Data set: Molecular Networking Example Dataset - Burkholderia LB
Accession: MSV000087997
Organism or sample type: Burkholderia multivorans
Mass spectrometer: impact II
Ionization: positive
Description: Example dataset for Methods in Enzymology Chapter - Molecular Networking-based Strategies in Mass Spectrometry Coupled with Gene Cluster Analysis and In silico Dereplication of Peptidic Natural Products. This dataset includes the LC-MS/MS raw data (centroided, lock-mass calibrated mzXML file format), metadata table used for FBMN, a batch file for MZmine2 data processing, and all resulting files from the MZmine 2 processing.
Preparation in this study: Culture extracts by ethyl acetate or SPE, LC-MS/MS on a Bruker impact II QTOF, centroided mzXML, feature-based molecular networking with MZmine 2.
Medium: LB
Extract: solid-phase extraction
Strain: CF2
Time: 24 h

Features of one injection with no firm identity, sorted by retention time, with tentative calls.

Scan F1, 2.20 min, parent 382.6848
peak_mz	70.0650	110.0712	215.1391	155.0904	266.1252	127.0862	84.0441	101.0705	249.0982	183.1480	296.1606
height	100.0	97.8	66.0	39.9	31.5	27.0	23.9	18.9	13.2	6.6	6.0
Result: By mass alone: 101.0705 C4H9N2O+, 84.0441 C4H6NO+, 70.0650 C4H8N+. No formula scored well. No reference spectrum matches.

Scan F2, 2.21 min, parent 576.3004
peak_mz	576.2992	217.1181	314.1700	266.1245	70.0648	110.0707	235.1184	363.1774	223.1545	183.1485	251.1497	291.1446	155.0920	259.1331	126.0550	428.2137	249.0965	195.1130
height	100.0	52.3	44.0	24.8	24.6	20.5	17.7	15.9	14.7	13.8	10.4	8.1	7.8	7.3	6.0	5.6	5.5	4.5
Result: By mass alone: 155.0920 C6H11N4O+, 126.0550 C6H8NO2+, 110.0707 C5H8N3+, 70.0648 C4H8N+. Ranked ion formulas (unconfirmed): C28H42N5O8+ (100% of fragment height). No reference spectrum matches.

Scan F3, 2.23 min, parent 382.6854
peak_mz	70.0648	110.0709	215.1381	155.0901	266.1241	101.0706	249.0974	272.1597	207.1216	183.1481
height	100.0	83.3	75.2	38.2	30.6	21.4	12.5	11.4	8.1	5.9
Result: By mass alone: 110.0709 C5H8N3+, 101.0706 C4H9N2O+, 70.0648 C4H8N+. No formula scored well. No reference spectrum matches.

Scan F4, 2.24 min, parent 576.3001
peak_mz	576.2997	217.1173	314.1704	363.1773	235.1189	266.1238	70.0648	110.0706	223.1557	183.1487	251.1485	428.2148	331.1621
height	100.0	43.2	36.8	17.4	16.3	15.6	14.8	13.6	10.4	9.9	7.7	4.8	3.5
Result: By mass alone: 110.0706 C5H8N3+, 70.0648 C4H8N+. No formula scored well. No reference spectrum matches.

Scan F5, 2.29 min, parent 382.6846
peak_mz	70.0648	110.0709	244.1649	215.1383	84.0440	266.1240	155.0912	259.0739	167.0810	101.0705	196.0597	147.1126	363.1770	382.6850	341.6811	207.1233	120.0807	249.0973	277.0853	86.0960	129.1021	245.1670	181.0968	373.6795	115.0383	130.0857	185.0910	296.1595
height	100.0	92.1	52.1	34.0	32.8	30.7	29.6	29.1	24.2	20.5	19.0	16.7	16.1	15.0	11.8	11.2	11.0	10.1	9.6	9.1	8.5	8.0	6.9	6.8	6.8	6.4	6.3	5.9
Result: By mass alone: 147.1126 C6H15N2O2+, 129.1021 C6H13N2O+, 120.0807 C8H10N+, 115.0383 C5H7O3+, 110.0709 C5H8N3+, 101.0705 C4H9N2O+, 86.0960 C5H12N+, 84.0440 C4H6NO+, 70.0648 C4H8N+. No formula scored well. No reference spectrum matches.

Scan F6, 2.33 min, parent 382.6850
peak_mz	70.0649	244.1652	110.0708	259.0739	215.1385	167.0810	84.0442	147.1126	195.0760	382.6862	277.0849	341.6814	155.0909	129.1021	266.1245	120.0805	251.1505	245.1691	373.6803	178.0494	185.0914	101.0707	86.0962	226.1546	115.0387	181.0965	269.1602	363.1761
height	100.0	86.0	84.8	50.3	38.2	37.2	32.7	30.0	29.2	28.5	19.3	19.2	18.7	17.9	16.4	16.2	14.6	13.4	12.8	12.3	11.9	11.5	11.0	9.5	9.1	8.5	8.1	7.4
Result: By mass alone: 147.1126 C6H15N2O2+, 129.1021 C6H13N2O+, 120.0805 C8H10N+, 115.0387 C5H7O3+, 110.0708 C5H8N3+, 101.0707 C4H9N2O+, 86.0962 C5H12N+, 84.0442 C4H6NO+, 70.0649 C4H8N+. No formula scored well. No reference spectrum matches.

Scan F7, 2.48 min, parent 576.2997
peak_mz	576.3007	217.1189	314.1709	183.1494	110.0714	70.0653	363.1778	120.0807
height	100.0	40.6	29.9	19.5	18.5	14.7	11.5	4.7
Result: By mass alone: 120.0807 C8H10N+, 70.0653 C4H8N+. No formula scored well. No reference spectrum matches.

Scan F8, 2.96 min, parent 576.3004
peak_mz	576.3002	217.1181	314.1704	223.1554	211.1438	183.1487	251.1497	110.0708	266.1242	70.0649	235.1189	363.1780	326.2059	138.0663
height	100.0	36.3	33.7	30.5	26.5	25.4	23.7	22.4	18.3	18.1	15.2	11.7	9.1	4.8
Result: By mass alone: 110.0708 C5H8N3+, 70.0649 C4H8N+. No formula scored well. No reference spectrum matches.

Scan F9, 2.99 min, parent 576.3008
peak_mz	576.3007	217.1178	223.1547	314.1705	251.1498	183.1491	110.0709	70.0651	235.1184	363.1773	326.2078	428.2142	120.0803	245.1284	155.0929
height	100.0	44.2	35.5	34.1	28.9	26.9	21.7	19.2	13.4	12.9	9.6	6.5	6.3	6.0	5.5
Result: By mass alone: 120.0803 C8H10N+, 110.0709 C5H8N3+, 70.0651 C4H8N+. Ranked ion formulas (unconfirmed): C28H42N5O8+ (100% of fragment height). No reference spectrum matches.

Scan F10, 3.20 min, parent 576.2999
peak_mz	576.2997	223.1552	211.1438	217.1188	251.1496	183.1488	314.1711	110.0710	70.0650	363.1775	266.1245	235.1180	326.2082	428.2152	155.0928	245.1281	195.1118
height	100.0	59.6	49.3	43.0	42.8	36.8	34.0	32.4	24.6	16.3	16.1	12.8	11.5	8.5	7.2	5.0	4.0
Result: By mass alone: 110.0710 C5H8N3+, 70.0650 C4H8N+. No formula scored well. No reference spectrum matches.

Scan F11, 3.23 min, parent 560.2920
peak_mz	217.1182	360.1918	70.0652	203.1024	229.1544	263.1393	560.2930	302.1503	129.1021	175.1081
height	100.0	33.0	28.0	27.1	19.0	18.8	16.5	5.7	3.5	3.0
assignment	C9H17N2O4+	C21H28O5+•	C4H8N+	C8H15N2O4+	C11H21N2O3+	C14H19N2O3+	precursor	C16H20N3O3+	-	-
Result: C24H42N5O10+; most likely C24H41N5O10 as [M+H]+. No structure assigned. Likely class: Polypeptides. A better scan would help confirm this. Confidence 0.86.
Candidates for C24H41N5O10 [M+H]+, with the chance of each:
- CCC(C)C(NC(=O)C(CCC(=O)O)NC(=O)C(N)C(C)O)C(=O)N1CCCC1C(=O)NC(C(=O)O)C(C)O (in silico) 0.08
- CC(C)CC(NC(=O)C(CCC(=O)O)NC(=O)C(N)C(C)O)C(=O)N1CCCC1C(=O)NC(C(=O)O)C(C)O (in silico) 0.04
- not listed 0.88

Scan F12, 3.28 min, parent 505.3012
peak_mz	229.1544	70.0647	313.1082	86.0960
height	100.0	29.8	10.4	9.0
assignment	C11H21N2O3+	C4H8N+	-	C5H12N+
Result: C26H41N4O6+; most likely C26H40N4O6 as [M+H]+. No structure assigned. Confidence 0.75.
Candidates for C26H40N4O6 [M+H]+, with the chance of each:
- CCC(C)C(NC(=O)C1CCCN1C(=O)C(NC(=O)C(N)Cc1ccc(O)cc1)C(C)CC)C(=O)O 0.08
- CC(C)CC(N)C(=O)NC(Cc1ccc(O)cc1)C(=O)N1CCCC1C(=O)NC(CC(C)C)C(=O)O (in silico) 0.07
- CCC(C)C(NC(=O)C1CCCN1C(=O)C(Cc1ccc(O)cc1)NC(=O)C(N)CC(C)C)C(=O)O (in silico) 0.03
- not listed 0.82

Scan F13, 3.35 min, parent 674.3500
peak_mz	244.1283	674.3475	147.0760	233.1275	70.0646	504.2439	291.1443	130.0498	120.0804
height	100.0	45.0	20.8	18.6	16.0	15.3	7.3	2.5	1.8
assignment	C10H18N3O4+	precursor	C5H11N2O3+	C13H17N2O2+	C4H8N+	C24H34N5O7+ (C8H14N2O2 lost)	-	-	-
Result: Tentatively CC(N)C(=O)NC(C(=O)N1CCCC1C(=O)NC(Cc1ccc(O)cc1)C(=O)N1CCCC1C(=O)NC(CCC(N)=O)C(=O)O)C(C)C or a related isomer (C32H47N7O9, [M+H]+). Likely class: Carboxylic acids and derivatives. Confidence 0.54.
Candidates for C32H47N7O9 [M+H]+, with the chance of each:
- CC(N)C(=O)NC(C(=O)N1CCCC1C(=O)NC(Cc1ccc(O)cc1)C(=O)N1CCCC1C(=O)NC(CCC(N)=O)C(=O)O)C(C)C 0.54
- not listed 0.46

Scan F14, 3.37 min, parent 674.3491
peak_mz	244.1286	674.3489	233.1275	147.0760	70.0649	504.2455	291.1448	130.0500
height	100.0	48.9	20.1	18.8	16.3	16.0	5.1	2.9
assignment	C10H18N3O4+	precursor	C13H17N2O2+	C5H11N2O3+	C4H8N+	-	C14H19N4O3+	-
Result: Tentatively CC(N)C(=O)NC(C(=O)N1CCCC1C(=O)NC(Cc1ccc(O)cc1)C(=O)N1CCCC1C(=O)NC(CCC(N)=O)C(=O)O)C(C)C or a related isomer (C32H47N7O9, [M+H]+). Likely class: Carboxylic acids and derivatives. Confidence 0.54.
Candidates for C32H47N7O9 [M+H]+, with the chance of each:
- CC(N)C(=O)NC(C(=O)N1CCCC1C(=O)NC(Cc1ccc(O)cc1)C(=O)N1CCCC1C(=O)NC(CCC(N)=O)C(=O)O)C(C)C 0.54
- not listed 0.46

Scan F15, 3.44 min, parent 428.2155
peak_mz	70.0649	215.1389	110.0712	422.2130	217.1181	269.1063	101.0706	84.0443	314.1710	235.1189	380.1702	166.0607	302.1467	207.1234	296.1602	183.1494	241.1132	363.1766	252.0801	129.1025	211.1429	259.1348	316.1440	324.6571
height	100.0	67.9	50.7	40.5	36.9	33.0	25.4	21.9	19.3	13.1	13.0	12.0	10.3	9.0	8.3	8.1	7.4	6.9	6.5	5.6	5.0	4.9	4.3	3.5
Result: By mass alone: 129.1025 C6H13N2O+, 101.0706 C4H9N2O+, 84.0443 C4H6NO+, 70.0649 C4H8N+. No formula scored well. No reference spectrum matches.

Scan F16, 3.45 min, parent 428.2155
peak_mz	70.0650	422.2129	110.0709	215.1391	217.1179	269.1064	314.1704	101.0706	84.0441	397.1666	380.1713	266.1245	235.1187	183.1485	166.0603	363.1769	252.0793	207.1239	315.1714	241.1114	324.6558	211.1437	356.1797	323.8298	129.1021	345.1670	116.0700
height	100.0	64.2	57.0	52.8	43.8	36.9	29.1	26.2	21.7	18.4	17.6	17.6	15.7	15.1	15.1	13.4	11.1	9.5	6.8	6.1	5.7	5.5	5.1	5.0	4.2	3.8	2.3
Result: By mass alone: 110.0709 C5H8N3+, 101.0706 C4H9N2O+, 84.0441 C4H6NO+, 70.0650 C4H8N+. No formula scored well. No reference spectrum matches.

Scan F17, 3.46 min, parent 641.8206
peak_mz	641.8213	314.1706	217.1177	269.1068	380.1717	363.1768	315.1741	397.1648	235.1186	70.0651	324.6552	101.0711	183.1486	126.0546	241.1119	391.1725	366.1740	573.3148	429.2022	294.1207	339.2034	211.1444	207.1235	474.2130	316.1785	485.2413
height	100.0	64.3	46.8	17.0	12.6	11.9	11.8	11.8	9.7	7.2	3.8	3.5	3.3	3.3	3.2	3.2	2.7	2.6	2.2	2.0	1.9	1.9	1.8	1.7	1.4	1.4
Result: By mass alone: 126.0546 C6H8NO2+, 101.0711 C4H9N2O+, 70.0651 C4H8N+. No formula scored well. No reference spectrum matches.

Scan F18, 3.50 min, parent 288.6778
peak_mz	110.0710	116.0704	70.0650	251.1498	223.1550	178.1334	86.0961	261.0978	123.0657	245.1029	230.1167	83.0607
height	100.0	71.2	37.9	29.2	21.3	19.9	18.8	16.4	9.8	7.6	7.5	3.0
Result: By mass alone: 86.0961 C5H12N+, 70.0650 C4H8N+. No formula scored well. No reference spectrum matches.

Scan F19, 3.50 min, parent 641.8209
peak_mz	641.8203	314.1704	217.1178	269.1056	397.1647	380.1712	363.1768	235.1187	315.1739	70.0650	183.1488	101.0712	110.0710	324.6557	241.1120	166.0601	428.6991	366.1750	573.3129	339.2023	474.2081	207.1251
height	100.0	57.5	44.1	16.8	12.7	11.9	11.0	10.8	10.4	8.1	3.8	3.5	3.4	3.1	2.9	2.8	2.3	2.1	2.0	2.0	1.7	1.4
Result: By mass alone: 110.0710 C5H8N3+, 101.0712 C4H9N2O+, 70.0650 C4H8N+. No formula scored well. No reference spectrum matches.
